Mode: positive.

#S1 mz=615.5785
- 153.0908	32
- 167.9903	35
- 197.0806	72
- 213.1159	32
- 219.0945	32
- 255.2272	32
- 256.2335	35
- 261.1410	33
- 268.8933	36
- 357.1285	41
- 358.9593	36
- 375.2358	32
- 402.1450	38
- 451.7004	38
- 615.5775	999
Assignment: Ion formula C38H76N2NaO2+; adduct and structure open. Another ion of the same compound would help confirm this. Retention time: 9.7 min.

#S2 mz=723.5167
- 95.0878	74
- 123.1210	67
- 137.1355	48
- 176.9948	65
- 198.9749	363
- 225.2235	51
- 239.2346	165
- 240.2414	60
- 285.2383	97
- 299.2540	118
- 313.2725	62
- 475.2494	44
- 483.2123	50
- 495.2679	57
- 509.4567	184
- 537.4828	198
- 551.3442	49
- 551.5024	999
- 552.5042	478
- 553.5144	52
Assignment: Best ion formula, uncertain: C38H76O10P+. Retention time: 9.7 min.
Annotated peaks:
176.9948 C5H6O5P+
225.2235 C15H29O+
313.2725 C19H37O3+
509.4567 C32H61O4+
551.5024 C35H67O4+

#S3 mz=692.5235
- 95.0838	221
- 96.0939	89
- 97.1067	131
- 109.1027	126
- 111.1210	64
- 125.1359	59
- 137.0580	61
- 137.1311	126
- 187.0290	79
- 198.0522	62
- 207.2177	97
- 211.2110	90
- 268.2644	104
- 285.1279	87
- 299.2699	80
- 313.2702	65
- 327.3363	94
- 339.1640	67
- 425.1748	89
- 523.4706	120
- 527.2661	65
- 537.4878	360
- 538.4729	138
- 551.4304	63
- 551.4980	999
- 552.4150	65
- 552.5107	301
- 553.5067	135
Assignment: Ion C37H75NO8P+, likely [M+H]+ of C37H74NO8P; structure open. Confidence 0.77. Retention time: 9.7 min.
Annotated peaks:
109.1027 C8H13+
198.0522 C5H13NO5P+
268.2644 C17H34NO+
523.4706 C33H63O4+
537.4878 C34H65O4+

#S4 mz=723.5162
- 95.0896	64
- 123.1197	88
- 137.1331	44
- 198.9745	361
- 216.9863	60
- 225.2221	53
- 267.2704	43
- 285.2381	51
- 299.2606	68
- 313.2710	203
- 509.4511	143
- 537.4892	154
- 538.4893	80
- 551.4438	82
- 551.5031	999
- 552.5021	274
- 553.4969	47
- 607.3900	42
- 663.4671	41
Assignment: Best ion formula, uncertain: C38H76O10P+. Retention time: 9.7 min.
Annotated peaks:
137.1331 C10H17+
225.2221 C15H29O+
267.2704 C18H35O+
299.2606 C18H35O3+
537.4892 C34H65O4+
551.4438 C30H64O6P+
551.5031 C35H67O4+
663.4671 C35H68O9P+

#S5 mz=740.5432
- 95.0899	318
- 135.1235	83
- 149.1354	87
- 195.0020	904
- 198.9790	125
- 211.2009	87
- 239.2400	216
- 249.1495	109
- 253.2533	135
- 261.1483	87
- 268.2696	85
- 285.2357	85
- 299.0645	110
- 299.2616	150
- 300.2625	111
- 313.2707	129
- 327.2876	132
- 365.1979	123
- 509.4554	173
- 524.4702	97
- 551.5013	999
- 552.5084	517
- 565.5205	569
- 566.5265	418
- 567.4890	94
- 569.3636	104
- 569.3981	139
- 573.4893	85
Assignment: Best ion formula, uncertain: C38H79NO10P+. Likely class: Glycerophospholipids. Confidence 0.81. Retention time: 9.8 min.
Annotated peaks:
198.9790 C7H4O5P+
249.1495 C15H21O3+
253.2533 C17H33O+
261.1483 C16H21O3+
327.2876 C20H39O3+
365.1979 C20H29O6+
509.4554 C32H61O4+
524.4702 C32H62NO4+
565.5205 C36H69O4+
567.4890 C35H68O3P+
573.4893 C37H65O4+

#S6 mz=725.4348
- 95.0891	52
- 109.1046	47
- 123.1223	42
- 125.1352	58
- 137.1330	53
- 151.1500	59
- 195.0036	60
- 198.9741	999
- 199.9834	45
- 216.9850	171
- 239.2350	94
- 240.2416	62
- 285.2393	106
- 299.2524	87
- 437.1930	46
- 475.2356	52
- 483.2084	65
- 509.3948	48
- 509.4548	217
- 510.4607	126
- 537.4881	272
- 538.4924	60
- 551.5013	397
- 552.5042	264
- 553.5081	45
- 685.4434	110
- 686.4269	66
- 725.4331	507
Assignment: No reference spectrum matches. No formula scored well. Fragments with one fitting formula: 151.1500 C11H19+, 137.1330 C10H17+. Retention time: 10.0 min.

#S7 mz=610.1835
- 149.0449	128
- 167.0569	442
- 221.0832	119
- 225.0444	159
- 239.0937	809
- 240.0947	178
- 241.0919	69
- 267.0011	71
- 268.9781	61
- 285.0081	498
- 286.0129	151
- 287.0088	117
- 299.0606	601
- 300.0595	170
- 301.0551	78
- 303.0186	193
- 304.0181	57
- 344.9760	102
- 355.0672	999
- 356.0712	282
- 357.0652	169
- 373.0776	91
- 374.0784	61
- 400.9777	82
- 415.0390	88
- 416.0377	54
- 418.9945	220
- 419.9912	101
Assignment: Reads as siloxane background ion. Confidence 0.95. Retention time: 10.1 min.

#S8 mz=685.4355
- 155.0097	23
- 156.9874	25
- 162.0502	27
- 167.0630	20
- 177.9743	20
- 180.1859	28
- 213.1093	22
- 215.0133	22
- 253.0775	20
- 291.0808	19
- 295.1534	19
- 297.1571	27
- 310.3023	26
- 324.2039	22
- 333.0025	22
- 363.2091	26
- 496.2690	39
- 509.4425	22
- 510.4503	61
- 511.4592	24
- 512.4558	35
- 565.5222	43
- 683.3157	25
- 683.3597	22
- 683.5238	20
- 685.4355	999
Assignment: Ion formula C42H63NaO4P+; adduct and structure open. Another ion of the same compound would help confirm this. Retention time: 10.2 min.

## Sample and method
Instrument: maXis
Run details: run type: blank
Study: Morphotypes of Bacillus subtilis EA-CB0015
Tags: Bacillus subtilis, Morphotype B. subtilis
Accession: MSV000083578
